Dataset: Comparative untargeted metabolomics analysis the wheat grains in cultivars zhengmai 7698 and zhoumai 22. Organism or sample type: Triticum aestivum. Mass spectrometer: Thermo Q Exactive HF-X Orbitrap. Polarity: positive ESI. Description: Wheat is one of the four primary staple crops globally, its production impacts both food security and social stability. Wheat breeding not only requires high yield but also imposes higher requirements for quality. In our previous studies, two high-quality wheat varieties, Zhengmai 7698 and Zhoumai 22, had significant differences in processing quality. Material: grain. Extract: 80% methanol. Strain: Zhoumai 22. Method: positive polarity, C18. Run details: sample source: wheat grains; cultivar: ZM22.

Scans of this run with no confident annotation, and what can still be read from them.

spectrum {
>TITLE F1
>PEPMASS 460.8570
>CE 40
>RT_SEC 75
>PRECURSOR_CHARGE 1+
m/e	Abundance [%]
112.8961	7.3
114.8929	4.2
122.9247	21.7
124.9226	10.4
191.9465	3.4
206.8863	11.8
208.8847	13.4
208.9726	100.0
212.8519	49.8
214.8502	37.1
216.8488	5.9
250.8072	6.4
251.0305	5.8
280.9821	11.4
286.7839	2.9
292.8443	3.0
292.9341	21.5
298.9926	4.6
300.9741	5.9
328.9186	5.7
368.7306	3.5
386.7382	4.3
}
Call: Reads as inorganic or metal-containing ion. Estimated probability 0.80.

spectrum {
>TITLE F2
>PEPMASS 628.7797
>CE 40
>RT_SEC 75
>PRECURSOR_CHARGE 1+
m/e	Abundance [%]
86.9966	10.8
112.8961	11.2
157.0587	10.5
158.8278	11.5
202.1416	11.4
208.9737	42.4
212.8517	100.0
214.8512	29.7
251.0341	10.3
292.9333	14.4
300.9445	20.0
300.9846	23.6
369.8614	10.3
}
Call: Reads as inorganic or metal-containing ion. Estimated probability 0.80.

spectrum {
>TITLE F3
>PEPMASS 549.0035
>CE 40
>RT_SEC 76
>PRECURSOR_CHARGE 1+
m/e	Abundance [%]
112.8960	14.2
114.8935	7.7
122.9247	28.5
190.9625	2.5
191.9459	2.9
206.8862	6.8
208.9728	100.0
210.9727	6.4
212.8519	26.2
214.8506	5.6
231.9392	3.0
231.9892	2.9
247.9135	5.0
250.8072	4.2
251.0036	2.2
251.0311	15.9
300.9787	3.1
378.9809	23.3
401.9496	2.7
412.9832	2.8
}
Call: Reads as inorganic or metal-containing ion. Estimated probability 0.80.

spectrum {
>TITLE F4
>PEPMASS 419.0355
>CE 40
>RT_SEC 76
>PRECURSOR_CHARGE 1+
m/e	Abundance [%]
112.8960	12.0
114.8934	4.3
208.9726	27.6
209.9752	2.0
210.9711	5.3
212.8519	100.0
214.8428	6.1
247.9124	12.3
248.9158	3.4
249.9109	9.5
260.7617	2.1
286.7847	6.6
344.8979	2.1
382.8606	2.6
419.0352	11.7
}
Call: Reads as inorganic or metal-containing ion. Estimated probability 0.80. The spectrum may be mixed.

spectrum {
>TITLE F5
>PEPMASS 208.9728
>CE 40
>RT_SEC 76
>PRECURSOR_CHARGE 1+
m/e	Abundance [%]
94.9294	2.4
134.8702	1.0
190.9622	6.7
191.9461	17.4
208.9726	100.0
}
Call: Reads as inorganic or metal-containing ion. Estimated probability 0.80.

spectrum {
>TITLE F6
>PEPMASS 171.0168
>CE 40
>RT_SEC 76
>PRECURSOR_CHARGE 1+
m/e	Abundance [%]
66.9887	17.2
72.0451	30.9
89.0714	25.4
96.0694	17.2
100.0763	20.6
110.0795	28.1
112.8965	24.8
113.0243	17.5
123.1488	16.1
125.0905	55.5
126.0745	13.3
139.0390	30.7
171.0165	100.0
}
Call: Composition C4H8KN2O3+; not identified further. Another ion of the same compound would help confirm this.

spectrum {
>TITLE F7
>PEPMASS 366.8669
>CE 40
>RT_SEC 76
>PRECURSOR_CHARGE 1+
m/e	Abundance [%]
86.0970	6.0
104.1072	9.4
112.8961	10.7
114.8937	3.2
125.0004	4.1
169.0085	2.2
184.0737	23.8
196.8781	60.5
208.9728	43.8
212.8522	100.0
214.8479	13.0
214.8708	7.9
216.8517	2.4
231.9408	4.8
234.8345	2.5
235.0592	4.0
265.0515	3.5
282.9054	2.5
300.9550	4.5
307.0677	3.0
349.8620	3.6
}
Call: By mass alone: 104.1072 C5H14NO+, 86.0970 C5H12N+.

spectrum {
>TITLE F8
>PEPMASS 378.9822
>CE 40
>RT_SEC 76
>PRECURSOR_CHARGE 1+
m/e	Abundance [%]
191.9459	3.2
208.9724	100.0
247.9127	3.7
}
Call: Reads as inorganic or metal-containing ion. Estimated probability 0.80.

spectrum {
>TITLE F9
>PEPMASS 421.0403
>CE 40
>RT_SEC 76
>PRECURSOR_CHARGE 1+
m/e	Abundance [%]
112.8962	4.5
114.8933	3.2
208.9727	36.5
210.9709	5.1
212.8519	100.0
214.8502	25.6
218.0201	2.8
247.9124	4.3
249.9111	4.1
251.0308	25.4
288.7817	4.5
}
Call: Reads as inorganic or metal-containing ion. Estimated probability 0.80.

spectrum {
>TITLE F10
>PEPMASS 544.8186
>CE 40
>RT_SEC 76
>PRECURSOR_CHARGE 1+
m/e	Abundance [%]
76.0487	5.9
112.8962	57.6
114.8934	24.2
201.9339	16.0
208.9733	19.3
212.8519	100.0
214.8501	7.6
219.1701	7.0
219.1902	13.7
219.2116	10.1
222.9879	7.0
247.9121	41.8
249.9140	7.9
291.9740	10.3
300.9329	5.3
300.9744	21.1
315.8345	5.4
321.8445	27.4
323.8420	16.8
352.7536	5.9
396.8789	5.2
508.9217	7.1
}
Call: Reads as inorganic or metal-containing ion. Estimated probability 0.80.

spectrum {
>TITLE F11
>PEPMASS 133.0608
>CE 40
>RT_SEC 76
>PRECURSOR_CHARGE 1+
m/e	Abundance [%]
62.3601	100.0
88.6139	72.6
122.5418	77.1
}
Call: Composition C4H9N2O3+; not identified further. This scan alone may not settle the call. Much of the strong signal is not assigned to this ion.

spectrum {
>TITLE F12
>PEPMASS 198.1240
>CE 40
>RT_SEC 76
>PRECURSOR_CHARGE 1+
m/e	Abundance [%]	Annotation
60.0815	20.8	C3H10N+ protonated trimethylamine
68.0501	4.1	C4H6N+
95.0608	100.0	C5H7N2+
140.0468	5.3	C5H6N3O2+
154.1339	49.3	C8H16N3+
198.1240	22.0	C9H16N3O2+ (precursor)
}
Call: [M+H]+ of C9H15N3O2, probably Hercynine, C[N+](C)(C)C(Cc1cnc[nH]1)C(=O)[O-]. Class: Carboxylic acids and derivatives. Estimated probability 0.71.
Structure candidates for C9H15N3O2 [M+H]+, most likely first: Hercynine, C[N+](C)(C)C(Cc1cnc[nH]1)C(=O)[O-]: 71%; other: 29%

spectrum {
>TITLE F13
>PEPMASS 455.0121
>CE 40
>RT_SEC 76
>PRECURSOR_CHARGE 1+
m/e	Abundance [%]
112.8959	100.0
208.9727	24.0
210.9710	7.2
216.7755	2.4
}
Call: Reads as inorganic or metal-containing ion. Estimated probability 0.80.

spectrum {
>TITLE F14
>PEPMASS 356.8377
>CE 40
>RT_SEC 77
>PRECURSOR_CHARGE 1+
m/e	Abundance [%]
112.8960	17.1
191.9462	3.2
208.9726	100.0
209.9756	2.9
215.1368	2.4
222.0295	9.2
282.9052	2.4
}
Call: Reads as inorganic or metal-containing ion. Estimated probability 0.80.

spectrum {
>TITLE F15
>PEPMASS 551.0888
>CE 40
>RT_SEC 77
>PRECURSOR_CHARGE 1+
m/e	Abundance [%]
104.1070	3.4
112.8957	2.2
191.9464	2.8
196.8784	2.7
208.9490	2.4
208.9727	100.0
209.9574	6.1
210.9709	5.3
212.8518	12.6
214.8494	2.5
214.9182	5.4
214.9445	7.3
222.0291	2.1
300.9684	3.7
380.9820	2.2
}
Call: Reads as inorganic or metal-containing ion. Estimated probability 0.80.
